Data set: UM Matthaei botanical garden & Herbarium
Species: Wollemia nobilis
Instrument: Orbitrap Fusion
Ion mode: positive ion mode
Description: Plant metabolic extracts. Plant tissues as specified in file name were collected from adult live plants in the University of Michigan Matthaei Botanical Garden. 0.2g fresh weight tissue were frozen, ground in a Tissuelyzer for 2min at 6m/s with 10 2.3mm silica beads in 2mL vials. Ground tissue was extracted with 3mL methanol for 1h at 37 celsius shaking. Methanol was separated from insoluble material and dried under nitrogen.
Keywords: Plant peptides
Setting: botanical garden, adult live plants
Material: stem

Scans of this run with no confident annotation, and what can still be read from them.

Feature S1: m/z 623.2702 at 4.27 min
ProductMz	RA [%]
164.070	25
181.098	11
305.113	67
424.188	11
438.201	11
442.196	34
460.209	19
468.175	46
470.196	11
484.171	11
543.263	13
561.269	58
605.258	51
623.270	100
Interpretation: Ion C32H39N4O9+, likely [M+H]+ of C32H38N4O9; structure open.
Fragment ions: m/z 623.270 C32H39N4O9+ (precursor); m/z 605.258 C32H37N4O8+ loss of H2O; m/z 561.269 C31H37N4O6+ loss of CH2O3; m/z 484.171 C24H26N3O8+; m/z 470.196 C29H28NO5+; m/z 468.175 C24H26N3O7+; m/z 442.196 C23H28N3O6+; m/z 438.201 C24H28N3O5+; m/z 305.113 C15H17N2O5+; m/z 181.098 C9H13N2O2+; m/z 164.070 C9H10NO2+

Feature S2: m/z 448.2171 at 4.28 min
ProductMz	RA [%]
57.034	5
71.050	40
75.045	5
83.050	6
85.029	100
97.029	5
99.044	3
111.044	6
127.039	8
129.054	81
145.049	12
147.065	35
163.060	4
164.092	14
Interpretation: [M+NH4]+ of C20H30O10; a weak lead is CC1OC(OC2C(O)C(CO)OC(OCCc3ccccc3)C2O)C(O)C(O)C1O or something close to it. Class: Organooxygen compounds.
Fragment ions: m/z 164.092 C6H14NO4+; m/z 147.065 C6H11O4+; m/z 145.049 C6H9O4+; m/z 129.054 C6H9O3+; m/z 127.039 C6H7O3+; m/z 111.044 C6H7O2+; m/z 97.029 C5H5O2+; m/z 85.029 C4H5O2+; m/z 83.050 C5H7O+; m/z 75.045 C3H7O2+; m/z 71.050 C4H7O+; m/z 57.034 C3H5O+
Chance of each structure for C20H30O10 [M+NH4]+: 2-Phenylethyl D-rutinoside, CC1OC(OCC2OC(OCCc3ccccc3)C(O)C(O)C2O)C(O)C(O)C1O: 30%; CC1OC(OC2C(O)C(CO)OC(OCCc3ccccc3)C2O)C(O)C(O)C1O: 5%; CC1OC(OC2C(OCCc3ccccc3)OC(CO)C(O)C2O)C(O)C(O)C1O: 4%; not listed: 61%

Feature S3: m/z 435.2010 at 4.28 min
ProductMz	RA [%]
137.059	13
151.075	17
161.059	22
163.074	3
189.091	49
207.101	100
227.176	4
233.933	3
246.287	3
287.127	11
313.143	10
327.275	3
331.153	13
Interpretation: Ion C23H31O8+, likely [M+H]+ of C23H30O8; structure open.
Fragment ions: m/z 331.153 C19H23O5+; m/z 313.143 C19H21O4+; m/z 287.127 C17H19O4+; m/z 207.101 C12H15O3+; m/z 189.091 C12H13O2+; m/z 161.059 C10H9O2+; m/z 151.075 C9H11O2+; m/z 137.059 C8H9O2+
Chance of each structure for C23H30O8 [M+H]+: COc1cc(C2Oc3c(OC)cc(CCCO)cc3C2CO)ccc1OC(CO)CO: 26%; COc1cc(C2Oc3c(OC)cc(CCCO)cc3C2CO)ccc1OC(O)CCO: 5%; not listed: 69%

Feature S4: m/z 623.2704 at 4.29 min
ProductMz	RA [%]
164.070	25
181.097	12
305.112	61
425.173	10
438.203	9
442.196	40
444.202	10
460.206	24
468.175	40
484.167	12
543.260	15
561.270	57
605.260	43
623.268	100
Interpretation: Ion C32H39N4O9+, likely [M+H]+ of C32H38N4O9; structure open. A better scan would help confirm this.
Fragment ions: m/z 623.268 C32H39N4O9+ (precursor); m/z 605.260 C32H37N4O8+ loss of H2O; m/z 561.270 C31H37N4O6+ loss of CH2O3; m/z 468.175 C24H26N3O7+; m/z 460.206 C23H30N3O7+; m/z 442.196 C23H28N3O6+; m/z 438.203 C24H28N3O5+; m/z 305.112 C15H17N2O5+; m/z 181.097 C9H13N2O2+; m/z 164.070 C9H10NO2+

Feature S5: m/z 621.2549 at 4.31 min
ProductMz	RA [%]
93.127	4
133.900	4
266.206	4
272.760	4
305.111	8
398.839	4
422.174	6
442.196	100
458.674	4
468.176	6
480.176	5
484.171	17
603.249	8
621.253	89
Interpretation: Best ion formula, uncertain: C29H42NaO13+. Another ion of the same compound would help confirm this.
Fragment ions: m/z 621.253 C29H42NaO13+ (precursor); m/z 442.196 C23H31NaO7+•

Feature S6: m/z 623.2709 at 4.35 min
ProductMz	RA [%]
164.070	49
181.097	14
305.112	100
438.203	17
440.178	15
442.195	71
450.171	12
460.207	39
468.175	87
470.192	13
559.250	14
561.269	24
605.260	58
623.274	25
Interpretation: Ion C32H39N4O9+, likely [M+H]+ of C32H38N4O9; structure open.
Fragment ions: m/z 623.274 C32H39N4O9+ (precursor); m/z 605.260 C32H37N4O8+ loss of H2O; m/z 561.269 C31H37N4O6+ loss of CH2O3; m/z 559.250 C28H37N3O9+•; m/z 470.192 C24H28N3O7+; m/z 468.175 C24H26N3O7+; m/z 460.207 C23H30N3O7+; m/z 450.171 C29H24NO4+; m/z 442.195 C23H28N3O6+; m/z 440.178 C20H28N2O9+•; m/z 438.203 C24H28N3O5+; m/z 305.112 C15H17N2O5+; m/z 181.097 C9H13N2O2+; m/z 164.070 C9H10NO2+

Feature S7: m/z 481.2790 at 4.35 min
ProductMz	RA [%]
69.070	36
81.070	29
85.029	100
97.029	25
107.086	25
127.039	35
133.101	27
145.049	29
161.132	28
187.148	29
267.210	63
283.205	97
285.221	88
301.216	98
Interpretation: Best ion formula, uncertain: C26H41O8+. A better scan would help confirm this.
Fragment ions: m/z 301.216 C20H29O2+; m/z 285.221 C20H29O+; m/z 283.205 C20H27O+; m/z 267.210 C20H27+; m/z 187.148 C14H19+; m/z 161.132 C12H17+; m/z 145.049 C6H9O4+; m/z 133.101 C10H13+; m/z 127.039 C6H7O3+; m/z 107.086 C8H11+; m/z 97.029 C5H5O2+; m/z 85.029 C4H5O2+; m/z 81.070 C6H9+; m/z 69.070 C5H9+

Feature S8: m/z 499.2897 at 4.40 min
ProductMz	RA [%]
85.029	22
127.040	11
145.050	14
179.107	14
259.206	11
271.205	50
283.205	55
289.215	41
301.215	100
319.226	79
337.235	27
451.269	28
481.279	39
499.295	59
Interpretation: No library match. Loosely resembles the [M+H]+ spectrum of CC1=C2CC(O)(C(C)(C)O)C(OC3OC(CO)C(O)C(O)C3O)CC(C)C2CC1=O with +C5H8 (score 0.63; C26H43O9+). Formula candidates: C27H39N4O5+ 0.12. Mass differences fit H2O to 481.279, C6H10O5 to 337.235, C6H12O6 to 319.226. Small ions: 127.040 C6H7O3+, 85.029 C4H5O2+.

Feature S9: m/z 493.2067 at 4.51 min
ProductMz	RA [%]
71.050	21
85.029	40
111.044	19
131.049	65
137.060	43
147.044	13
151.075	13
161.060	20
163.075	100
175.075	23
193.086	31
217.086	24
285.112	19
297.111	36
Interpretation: Ion C25H33O10+, likely [M+H]+ of C25H32O10; structure open.
Fragment ions: m/z 297.111 C18H17O4+; m/z 285.112 C17H17O4+; m/z 217.086 C13H13O3+; m/z 193.086 C11H13O3+; m/z 175.075 C11H11O2+; m/z 163.075 C10H11O2+; m/z 161.060 C10H9O2+; m/z 151.075 C9H11O2+; m/z 147.044 C9H7O2+; m/z 137.060 C8H9O2+; m/z 131.049 C9H7O+; m/z 111.044 C6H7O2+; m/z 85.029 C4H5O2+; m/z 71.050 C4H7O+

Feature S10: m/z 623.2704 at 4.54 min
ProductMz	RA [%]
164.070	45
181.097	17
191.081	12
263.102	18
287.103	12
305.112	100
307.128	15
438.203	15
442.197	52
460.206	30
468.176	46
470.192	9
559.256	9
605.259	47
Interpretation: Ion C32H39N4O9+, likely [M+H]+ of C32H38N4O9; structure open.
Fragment ions: m/z 605.259 C32H37N4O8+ loss of H2O; m/z 559.256 C31H35N4O6+ loss of CH2O2 + H2O; m/z 470.192 C24H28N3O7+; m/z 468.176 C24H26N3O7+; m/z 460.206 C23H30N3O7+; m/z 442.197 C23H28N3O6+; m/z 438.203 C24H28N3O5+; m/z 307.128 C15H19N2O5+; m/z 305.112 C15H17N2O5+; m/z 287.103 C15H15N2O4+; m/z 263.102 C13H15N2O4+; m/z 191.081 C10H11N2O2+; m/z 181.097 C9H13N2O2+; m/z 164.070 C9H10NO2+

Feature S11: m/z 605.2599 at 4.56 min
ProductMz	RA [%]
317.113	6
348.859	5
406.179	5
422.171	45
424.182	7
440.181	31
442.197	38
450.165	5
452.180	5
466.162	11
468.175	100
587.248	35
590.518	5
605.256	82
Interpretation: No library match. Formula candidates: C23H47N2O12P2+ 0.63. Top candidate: [M+H]+ of C23H46N2O12P2. Under C23H47N2O12P2+: fragments: 587.248 C23H45N2O11P2+, 466.162 C15H34NO11P2+, 452.180 C15H36NO10P2+, 450.165 C15H34NO10P2+, 406.179 C21H29NO5P+. Mass differences fit H2O to 587.248.

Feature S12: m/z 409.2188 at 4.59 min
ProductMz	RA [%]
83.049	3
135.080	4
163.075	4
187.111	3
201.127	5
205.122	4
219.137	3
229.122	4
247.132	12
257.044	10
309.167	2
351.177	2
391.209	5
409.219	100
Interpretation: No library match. No formula scored well. Mass differences fit H2O to 391.209. Small ions: 135.080 C9H11O+, 83.049 C5H7O+.

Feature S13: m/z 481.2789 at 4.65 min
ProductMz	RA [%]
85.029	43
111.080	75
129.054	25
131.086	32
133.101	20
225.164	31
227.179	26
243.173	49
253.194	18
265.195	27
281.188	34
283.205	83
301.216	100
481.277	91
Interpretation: Best ion formula, uncertain: C26H41O8+.
Fragment ions: m/z 481.277 C26H41O8+ (precursor); m/z 301.216 C20H29O2+; m/z 283.205 C20H27O+; m/z 253.194 C19H25+; m/z 243.173 C17H23O+; m/z 227.179 C17H23+; m/z 225.164 C17H21+; m/z 133.101 C10H13+; m/z 131.086 C10H11+; m/z 129.054 C6H9O3+; m/z 111.080 C7H11O+; m/z 85.029 C4H5O2+

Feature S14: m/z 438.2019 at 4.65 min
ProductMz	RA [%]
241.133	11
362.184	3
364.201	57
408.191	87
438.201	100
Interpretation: Best ion formula, uncertain: C24H28N3O5+.
Fragment ions: m/z 438.201 C24H28N3O5+ (precursor); m/z 408.191 C23H26N3O4+ loss of CH2O; m/z 364.201 C22H26N3O2+ loss of C2H2O3; m/z 241.133 C15H17N2O+

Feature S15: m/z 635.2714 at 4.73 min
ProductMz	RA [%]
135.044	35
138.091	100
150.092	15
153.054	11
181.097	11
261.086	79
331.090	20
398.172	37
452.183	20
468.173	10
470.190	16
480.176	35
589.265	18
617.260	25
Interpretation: Ion C33H39N4O9+, likely [M+H]+ of C33H38N4O9; structure open.
Fragment ions: m/z 617.260 C33H37N4O8+ loss of H2O; m/z 589.265 C32H37N4O7+ loss of CH2O2; m/z 480.176 C25H26N3O7+; m/z 470.190 C24H28N3O7+; m/z 331.090 C13H17NO9+•; m/z 261.086 C13H13N2O4+; m/z 181.097 C9H13N2O2+; m/z 153.054 C8H9O3+; m/z 150.092 C9H12NO+; m/z 138.091 C8H12NO+; m/z 135.044 C8H7O2+

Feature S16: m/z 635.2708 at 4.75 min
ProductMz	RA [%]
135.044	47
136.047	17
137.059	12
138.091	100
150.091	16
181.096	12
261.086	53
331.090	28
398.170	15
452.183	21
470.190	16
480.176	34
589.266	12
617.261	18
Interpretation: Ion C33H39N4O9+, likely [M+H]+ of C33H38N4O9; structure open.
Fragment ions: m/z 617.261 C33H37N4O8+ loss of H2O; m/z 589.266 C32H37N4O7+ loss of CH2O2; m/z 480.176 C25H26N3O7+; m/z 470.190 C24H28N3O7+; m/z 398.170 C21H24N3O5+; m/z 331.090 C16H15N2O6+; m/z 261.086 C13H13N2O4+; m/z 181.096 C9H13N2O2+; m/z 150.091 C9H12NO+; m/z 138.091 C8H12NO+; m/z 137.059 C8H9O2+; m/z 135.044 C8H7O2+

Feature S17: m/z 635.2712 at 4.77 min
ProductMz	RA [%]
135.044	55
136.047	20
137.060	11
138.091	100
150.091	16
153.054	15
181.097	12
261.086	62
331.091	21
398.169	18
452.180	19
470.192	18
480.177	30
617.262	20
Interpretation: Ion C33H39N4O9+, likely [M+H]+ of C33H38N4O9; structure open.
Fragment ions: m/z 617.262 C33H37N4O8+ loss of H2O; m/z 480.177 C25H26N3O7+; m/z 470.192 C24H28N3O7+; m/z 452.180 C24H26N3O6+; m/z 398.169 C21H24N3O5+; m/z 331.091 C16H15N2O6+; m/z 261.086 C13H13N2O4+; m/z 181.097 C9H13N2O2+; m/z 153.054 C8H9O3+; m/z 150.091 C9H12NO+; m/z 138.091 C8H12NO+; m/z 137.060 C8H9O2+; m/z 135.044 C8H7O2+

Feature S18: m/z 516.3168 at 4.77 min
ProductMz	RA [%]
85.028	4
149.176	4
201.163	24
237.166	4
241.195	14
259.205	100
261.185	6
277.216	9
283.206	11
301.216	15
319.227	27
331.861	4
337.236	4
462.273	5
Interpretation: Best ion formula, uncertain: C26H46NO9+.
Fragment ions: m/z 337.236 C20H33O4+; m/z 319.227 C20H31O3+; m/z 283.206 C20H27O+; m/z 277.216 C18H29O2+; m/z 261.185 C17H25O2+; m/z 259.205 C18H27O+; m/z 241.195 C18H25+; m/z 201.163 C15H21+
Chance of each structure for C26H42O9 [M+NH4]+: CC1(C(O)CO)C=C2CCC3C(C)(COC4OC(CO)C(O)C(O)C4O)CC(=O)CC3(C)C2CC1: 13%; CC1(C(O)CO)C=C2CCC3C(C)(C)C(OC4OC(CO)C(O)C(O)C4O)C(=O)CC3(C)C2CC1: 7%; CC1(C(=O)COC2OC(CO)C(O)C(O)C2O)C=C2CCC3C(C)(C)C(O)C(O)CC3(C)C2CC1: 6%; not listed: 74%

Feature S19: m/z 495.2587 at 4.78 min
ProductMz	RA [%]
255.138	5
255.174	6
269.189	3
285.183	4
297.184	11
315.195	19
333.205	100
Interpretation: Ion C26H39O9+, likely [M+H]+ of C26H38O9; structure open.
Fragment ions: m/z 333.205 C20H29O4+; m/z 315.195 C20H27O3+; m/z 297.184 C20H25O2+; m/z 285.183 C19H25O2+; m/z 255.174 C18H23O+; m/z 255.138 C17H19O2+

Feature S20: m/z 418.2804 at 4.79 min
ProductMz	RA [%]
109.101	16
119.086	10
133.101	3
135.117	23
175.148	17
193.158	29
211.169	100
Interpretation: Ion C21H40NO7+, likely [M+NH4]+ of C21H36O7; structure open.
Fragment ions: m/z 211.169 C13H23O2+; m/z 193.158 C13H21O+; m/z 175.148 C13H19+; m/z 135.117 C10H15+; m/z 119.086 C9H11+; m/z 109.101 C8H13+

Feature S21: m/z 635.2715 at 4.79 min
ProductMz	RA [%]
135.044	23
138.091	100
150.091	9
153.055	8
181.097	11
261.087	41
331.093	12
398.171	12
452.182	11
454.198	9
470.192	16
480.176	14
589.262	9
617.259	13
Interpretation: Ion C33H39N4O9+, likely [M+H]+ of C33H38N4O9; structure open.
Fragment ions: m/z 617.259 C33H37N4O8+ loss of H2O; m/z 480.176 C25H26N3O7+; m/z 470.192 C24H28N3O7+; m/z 452.182 C24H26N3O6+; m/z 398.171 C21H24N3O5+; m/z 331.093 C16H15N2O6+; m/z 261.087 C13H13N2O4+; m/z 181.097 C9H13N2O2+; m/z 153.055 C8H9O3+; m/z 150.091 C9H12NO+; m/z 138.091 C8H12NO+; m/z 135.044 C8H7O2+

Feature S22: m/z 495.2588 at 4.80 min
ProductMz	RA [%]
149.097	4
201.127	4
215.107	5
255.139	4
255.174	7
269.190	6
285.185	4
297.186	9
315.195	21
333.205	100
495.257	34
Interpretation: Ion C26H39O9+, likely [M+H]+ of C26H38O9; structure open.
Fragment ions: m/z 495.257 C26H39O9+ (precursor); m/z 333.205 C20H29O4+; m/z 315.195 C20H27O3+; m/z 269.190 C19H25O+; m/z 255.174 C18H23O+; m/z 215.107 C14H15O2+

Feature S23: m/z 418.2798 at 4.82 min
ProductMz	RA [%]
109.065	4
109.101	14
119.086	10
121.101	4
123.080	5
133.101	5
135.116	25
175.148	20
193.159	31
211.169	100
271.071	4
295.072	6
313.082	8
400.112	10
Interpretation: Ion C21H40NO7+, likely [M+NH4]+ of C21H36O7; structure open.
Fragment ions: m/z 211.169 C13H23O2+; m/z 193.159 C13H21O+; m/z 175.148 C13H19+; m/z 135.116 C10H15+; m/z 133.101 C10H13+; m/z 123.080 C8H11O+; m/z 121.101 C9H13+; m/z 119.086 C9H11+; m/z 109.101 C8H13+

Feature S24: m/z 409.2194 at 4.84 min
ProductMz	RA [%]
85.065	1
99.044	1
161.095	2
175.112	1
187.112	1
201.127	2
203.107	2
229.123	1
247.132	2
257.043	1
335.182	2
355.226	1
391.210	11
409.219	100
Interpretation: Best ion formula, uncertain: C20H34NaO7+.
Fragment ions: m/z 409.219 C20H34NaO7+ (precursor); m/z 391.210 C20H32NaO6+ loss of H2O; m/z 335.182 C17H28NaO5+ loss of C3H6O2; m/z 203.107 C13H15O2+; m/z 201.127 C14H17O+; m/z 187.112 C13H15O+; m/z 175.112 C12H15O+; m/z 161.095 C11H13O+; m/z 99.044 C5H7O2+; m/z 85.065 C5H9O+

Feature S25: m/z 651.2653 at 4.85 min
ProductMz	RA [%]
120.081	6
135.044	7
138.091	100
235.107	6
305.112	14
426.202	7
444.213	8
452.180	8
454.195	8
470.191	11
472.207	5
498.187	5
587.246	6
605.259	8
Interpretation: Ion C33H39N4O10+, likely [M+H]+ of C33H38N4O10; structure open. A better scan would help confirm this.
Fragment ions: m/z 605.259 C32H37N4O8+ loss of CH2O2; m/z 498.187 C25H28N3O8+; m/z 472.207 C24H30N3O7+; m/z 470.191 C24H28N3O7+; m/z 452.180 C24H26N3O6+; m/z 444.213 C23H30N3O6+; m/z 426.202 C23H28N3O5+; m/z 305.112 C15H17N2O5+; m/z 235.107 C12H15N2O3+; m/z 138.091 C8H12NO+; m/z 135.044 C8H7O2+; m/z 120.081 C8H10N+

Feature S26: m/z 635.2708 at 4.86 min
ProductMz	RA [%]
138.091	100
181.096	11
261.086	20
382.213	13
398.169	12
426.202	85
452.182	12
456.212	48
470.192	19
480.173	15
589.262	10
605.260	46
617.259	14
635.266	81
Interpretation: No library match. No formula scored well. Mass differences fit H2O to 617.259, CH2O to 605.260. Small ions: 138.091 C8H12NO+.

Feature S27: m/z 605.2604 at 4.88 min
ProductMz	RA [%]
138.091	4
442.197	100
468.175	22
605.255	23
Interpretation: Best ion formula, uncertain: C31H41O12+. Another ion of the same compound would help confirm this.
Fragment ions: m/z 605.255 C31H41O12+ (precursor); m/z 468.175 C26H28O8+•; m/z 442.197 C25H30O7+•

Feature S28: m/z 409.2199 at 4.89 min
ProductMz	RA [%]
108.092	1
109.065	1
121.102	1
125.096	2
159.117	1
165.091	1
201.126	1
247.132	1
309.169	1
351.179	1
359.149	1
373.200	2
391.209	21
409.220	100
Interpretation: Ion C20H34NaO7+, likely [M+Na]+ of C20H34O7; structure open. A better scan would help confirm this.
Fragment ions: m/z 409.220 C20H34NaO7+ (precursor); m/z 391.209 C20H32NaO6+ loss of H2O; m/z 309.169 C17H25O5+; m/z 201.126 C14H17O+; m/z 165.091 C10H13O2+; m/z 159.117 C12H15+; m/z 125.096 C8H13O+; m/z 121.102 C9H13+; m/z 109.065 C7H9O+
Chance of each structure for C20H34O7 [M+Na]+: Rhodojaponin VI, CC1(O)CC23CC(O)C4(O)C(C(O)C(O)C4(C)C)C(C)(O)C2CCC1C3O: 12%; Kalmitoxin I, CC1(O)CC23C(O)C1CCC2C(C)(O)C1CC(O)C(C)(C)C1(O)C(O)C3O: 4%; not listed: 84%

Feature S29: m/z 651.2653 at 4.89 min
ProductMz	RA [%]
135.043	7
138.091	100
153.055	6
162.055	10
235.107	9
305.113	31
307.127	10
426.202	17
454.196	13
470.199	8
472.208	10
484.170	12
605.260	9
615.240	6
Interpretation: Best ion formula, uncertain: C33H39N4O10+. A better scan would help confirm this.
Fragment ions: m/z 605.260 C32H37N4O8+ loss of CH2O2; m/z 484.170 C24H26N3O8+; m/z 472.208 C24H30N3O7+; m/z 454.196 C24H28N3O6+; m/z 426.202 C23H28N3O5+; m/z 307.127 C15H19N2O5+; m/z 305.113 C15H17N2O5+; m/z 235.107 C12H15N2O3+; m/z 162.055 C9H8NO2+; m/z 153.055 C8H9O3+; m/z 138.091 C8H12NO+; m/z 135.043 C8H7O2+
